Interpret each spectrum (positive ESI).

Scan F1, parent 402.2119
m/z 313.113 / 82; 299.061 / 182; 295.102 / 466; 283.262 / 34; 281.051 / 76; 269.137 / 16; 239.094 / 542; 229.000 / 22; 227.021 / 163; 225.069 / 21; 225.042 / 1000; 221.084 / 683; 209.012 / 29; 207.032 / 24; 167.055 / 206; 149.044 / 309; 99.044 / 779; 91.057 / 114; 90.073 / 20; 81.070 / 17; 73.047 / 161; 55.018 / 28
Reads as siloxane background ion. It comes off at 882 s.

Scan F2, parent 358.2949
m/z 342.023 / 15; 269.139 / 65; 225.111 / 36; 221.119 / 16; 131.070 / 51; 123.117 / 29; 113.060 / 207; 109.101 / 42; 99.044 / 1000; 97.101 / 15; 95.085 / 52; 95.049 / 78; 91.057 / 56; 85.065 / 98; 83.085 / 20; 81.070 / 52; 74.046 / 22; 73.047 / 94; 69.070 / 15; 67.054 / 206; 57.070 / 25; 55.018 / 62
Likely formula C20H36O4 ([M+NH4]+, ion C20H40NO4+). It comes off at 883 s.
Peak assignments: 55.018: C3H3O+ | 67.054: C5H7+ | 81.070: C6H9+ | 85.065: C5H9O+ | 95.049: C6H7O+ | 95.085: C7H11+ | 99.044: C5H7O2+ | 109.101: C8H13+ | 113.060: C6H9O2+ | 131.070: C6H11O3+
Ranked candidates for C20H36O4 [M+NH4]+: C=CC(=O)OCCOC(=O)CCCCCCCCCCCCCC (in silico), p=14% | not listed, p=86%

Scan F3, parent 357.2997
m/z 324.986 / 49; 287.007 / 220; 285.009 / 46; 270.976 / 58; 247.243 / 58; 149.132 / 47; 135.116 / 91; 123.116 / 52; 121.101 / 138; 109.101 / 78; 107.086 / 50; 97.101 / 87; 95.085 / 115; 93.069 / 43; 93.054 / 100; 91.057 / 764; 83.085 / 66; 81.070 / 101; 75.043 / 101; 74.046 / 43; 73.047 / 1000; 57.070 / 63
Tentative composition C21H41O4+. Much of the strong signal is not assigned to this ion. It comes off at 883 s.

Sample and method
Species: Homo sapiens
MS platform: Orbitrap Eclipse
Material: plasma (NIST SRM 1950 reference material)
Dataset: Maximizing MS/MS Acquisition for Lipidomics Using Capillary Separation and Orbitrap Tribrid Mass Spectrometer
